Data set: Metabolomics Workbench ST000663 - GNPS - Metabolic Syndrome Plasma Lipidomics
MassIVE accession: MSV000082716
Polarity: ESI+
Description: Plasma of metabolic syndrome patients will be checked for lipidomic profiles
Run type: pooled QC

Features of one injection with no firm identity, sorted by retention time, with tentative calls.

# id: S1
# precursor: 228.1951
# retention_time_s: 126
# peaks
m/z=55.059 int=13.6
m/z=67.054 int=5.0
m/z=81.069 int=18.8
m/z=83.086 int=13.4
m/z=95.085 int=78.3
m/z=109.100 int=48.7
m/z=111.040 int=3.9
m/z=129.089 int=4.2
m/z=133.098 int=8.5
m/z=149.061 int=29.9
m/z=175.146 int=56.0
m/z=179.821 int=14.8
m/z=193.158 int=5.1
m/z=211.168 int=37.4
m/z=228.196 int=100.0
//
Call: Ion formula C13H26NO2+; adduct and structure open.

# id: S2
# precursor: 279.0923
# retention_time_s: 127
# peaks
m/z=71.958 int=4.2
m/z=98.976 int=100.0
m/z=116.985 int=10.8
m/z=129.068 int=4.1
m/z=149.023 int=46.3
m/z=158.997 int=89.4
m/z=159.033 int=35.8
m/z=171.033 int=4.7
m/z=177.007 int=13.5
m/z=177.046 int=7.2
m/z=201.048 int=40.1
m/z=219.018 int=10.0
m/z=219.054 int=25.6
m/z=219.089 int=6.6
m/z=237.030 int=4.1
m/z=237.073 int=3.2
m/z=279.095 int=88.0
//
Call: Ion formula C18H16OP+; adduct and structure open. Much of the strong signal is not assigned to this ion.

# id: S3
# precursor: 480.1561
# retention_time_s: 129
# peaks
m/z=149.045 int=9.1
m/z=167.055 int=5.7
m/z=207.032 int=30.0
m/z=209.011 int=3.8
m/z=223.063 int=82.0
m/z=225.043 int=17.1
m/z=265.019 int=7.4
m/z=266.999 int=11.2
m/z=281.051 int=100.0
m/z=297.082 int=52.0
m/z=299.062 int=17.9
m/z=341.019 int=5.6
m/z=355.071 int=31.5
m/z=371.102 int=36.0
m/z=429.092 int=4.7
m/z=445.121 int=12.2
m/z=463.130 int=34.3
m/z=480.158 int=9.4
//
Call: Precursor loses NH3 to 463.130, H2O + NH3 to 445.121.

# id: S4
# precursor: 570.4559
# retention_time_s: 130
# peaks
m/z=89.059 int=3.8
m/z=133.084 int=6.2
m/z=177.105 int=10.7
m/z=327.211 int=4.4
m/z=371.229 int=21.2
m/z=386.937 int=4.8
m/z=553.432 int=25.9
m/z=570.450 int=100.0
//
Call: Precursor loses NH3 to 553.432. By mass alone: 89.059 C4H9O2+.

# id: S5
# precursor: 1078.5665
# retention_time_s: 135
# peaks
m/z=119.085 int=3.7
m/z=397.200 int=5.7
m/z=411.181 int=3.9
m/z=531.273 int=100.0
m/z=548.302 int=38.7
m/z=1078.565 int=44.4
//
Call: Ion formula probably C66H80NO12+. Another ion of the same compound would help confirm this. Much of the strong signal is not assigned to this ion.

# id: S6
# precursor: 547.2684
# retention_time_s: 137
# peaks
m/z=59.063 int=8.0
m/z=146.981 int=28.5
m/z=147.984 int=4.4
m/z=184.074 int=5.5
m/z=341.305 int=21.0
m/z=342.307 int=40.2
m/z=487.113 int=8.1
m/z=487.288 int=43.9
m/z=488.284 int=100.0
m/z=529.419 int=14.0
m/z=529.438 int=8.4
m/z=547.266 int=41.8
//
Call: Ion formula probably C25H45N2O7P2+. Another ion of the same compound would help confirm this.

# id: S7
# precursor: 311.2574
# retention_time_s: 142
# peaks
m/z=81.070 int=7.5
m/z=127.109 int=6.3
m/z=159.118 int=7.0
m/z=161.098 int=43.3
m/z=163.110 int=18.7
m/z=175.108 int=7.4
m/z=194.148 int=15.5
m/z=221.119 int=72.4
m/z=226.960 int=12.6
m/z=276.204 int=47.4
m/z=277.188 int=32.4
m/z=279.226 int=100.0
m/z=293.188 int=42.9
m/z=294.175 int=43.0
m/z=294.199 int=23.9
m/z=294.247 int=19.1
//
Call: By mass alone: 81.070 C6H9+.

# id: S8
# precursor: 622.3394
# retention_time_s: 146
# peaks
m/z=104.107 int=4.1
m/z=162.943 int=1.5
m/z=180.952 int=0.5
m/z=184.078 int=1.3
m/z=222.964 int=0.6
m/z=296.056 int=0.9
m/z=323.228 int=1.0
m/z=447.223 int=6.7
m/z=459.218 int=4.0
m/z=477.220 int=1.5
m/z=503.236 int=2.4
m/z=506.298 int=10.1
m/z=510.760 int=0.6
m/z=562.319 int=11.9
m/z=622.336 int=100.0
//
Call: Precursor loses C2H4O2 to 562.319. By mass alone: 104.107 C5H14NO+.

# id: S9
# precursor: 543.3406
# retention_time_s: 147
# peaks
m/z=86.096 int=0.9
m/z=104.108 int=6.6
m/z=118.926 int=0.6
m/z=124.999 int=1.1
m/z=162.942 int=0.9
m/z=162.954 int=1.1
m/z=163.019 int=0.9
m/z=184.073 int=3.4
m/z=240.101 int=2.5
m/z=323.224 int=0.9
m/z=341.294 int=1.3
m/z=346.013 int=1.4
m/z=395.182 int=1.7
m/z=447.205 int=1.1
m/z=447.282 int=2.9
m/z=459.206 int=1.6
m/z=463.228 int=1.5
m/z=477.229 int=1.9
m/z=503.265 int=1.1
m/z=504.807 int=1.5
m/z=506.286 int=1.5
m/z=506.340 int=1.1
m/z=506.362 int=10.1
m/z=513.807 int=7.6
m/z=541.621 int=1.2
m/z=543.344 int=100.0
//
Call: By mass alone: 104.108 C5H14NO+, 86.096 C5H12N+.

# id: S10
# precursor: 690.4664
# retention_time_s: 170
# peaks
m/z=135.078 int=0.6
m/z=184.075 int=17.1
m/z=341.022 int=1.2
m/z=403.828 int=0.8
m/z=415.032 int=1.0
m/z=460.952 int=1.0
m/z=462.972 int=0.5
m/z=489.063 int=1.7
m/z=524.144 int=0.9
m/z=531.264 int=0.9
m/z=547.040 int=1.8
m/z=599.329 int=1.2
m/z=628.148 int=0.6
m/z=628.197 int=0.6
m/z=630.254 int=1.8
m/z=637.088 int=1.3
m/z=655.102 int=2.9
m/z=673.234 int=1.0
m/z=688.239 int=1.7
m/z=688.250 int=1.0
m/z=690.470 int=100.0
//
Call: Tentatively the lipid PC 28:2;O (C36H68NO9P, [M+H]+). A better scan would help confirm this.
Fragment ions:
  184.075 C12H10NO+
  690.470 C36H69NO9P+ (precursor)

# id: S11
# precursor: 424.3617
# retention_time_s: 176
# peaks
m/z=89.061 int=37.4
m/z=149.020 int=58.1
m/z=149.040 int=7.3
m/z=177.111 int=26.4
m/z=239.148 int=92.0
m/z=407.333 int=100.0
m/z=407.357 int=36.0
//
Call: Ion formula C22H50NO6+; adduct and structure open. A better scan would help confirm this.

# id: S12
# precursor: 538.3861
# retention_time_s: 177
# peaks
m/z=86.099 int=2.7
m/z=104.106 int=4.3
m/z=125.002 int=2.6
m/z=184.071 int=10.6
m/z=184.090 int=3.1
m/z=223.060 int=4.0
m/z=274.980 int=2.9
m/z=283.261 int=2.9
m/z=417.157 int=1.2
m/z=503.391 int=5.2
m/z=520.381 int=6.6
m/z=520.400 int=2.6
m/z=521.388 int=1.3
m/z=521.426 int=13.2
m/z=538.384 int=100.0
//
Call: Ion formula C27H57NO7P+; adduct and structure open. A better scan would help confirm this.

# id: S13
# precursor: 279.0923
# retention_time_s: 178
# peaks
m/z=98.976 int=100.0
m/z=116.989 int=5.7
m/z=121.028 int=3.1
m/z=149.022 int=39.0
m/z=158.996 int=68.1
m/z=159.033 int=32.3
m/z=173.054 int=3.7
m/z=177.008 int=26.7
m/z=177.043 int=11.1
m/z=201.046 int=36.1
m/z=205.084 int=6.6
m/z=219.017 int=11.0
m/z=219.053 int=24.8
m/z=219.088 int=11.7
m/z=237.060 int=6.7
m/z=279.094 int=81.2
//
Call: Ion formula C18H16OP+; adduct and structure open. Much of the strong signal is not assigned to this ion.

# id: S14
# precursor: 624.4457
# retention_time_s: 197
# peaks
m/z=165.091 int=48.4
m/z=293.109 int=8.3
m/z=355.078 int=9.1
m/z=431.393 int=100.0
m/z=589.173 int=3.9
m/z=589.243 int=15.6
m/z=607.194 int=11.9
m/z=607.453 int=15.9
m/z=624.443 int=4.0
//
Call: Ion formula probably C35H62NO8+. A better scan would help confirm this.

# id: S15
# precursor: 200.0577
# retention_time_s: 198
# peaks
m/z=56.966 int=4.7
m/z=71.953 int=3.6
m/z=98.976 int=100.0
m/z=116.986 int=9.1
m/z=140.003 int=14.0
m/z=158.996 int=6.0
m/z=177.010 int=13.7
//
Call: Likely calcium adduct ion: CaC7H14NO3+.

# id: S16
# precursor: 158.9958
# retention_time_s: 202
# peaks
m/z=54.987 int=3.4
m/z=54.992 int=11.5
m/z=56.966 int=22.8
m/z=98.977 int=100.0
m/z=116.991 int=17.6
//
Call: Likely inorganic or metal-containing ion.

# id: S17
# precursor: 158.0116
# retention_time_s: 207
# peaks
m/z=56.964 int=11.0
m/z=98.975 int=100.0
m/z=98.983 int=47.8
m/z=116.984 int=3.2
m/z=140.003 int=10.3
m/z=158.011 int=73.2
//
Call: Likely inorganic or metal-containing ion.

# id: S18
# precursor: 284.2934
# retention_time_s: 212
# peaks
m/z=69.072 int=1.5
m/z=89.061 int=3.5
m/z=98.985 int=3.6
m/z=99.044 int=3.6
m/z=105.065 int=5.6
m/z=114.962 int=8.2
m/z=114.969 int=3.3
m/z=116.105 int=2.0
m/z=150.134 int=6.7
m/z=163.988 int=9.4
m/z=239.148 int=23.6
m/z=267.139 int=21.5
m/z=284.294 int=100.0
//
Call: Ion formula probably C18H38NO+. A better scan would help confirm this.

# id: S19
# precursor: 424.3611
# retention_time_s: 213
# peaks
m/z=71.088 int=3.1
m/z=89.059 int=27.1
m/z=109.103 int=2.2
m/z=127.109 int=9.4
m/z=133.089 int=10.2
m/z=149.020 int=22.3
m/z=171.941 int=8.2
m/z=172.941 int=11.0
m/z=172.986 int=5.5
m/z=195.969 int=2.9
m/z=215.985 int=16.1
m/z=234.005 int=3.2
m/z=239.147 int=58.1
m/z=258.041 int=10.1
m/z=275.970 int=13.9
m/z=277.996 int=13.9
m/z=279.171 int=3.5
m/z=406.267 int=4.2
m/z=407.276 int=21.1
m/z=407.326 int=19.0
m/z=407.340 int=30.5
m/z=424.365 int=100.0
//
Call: Ion formula probably C22H50NO6+. A better scan would help confirm this.
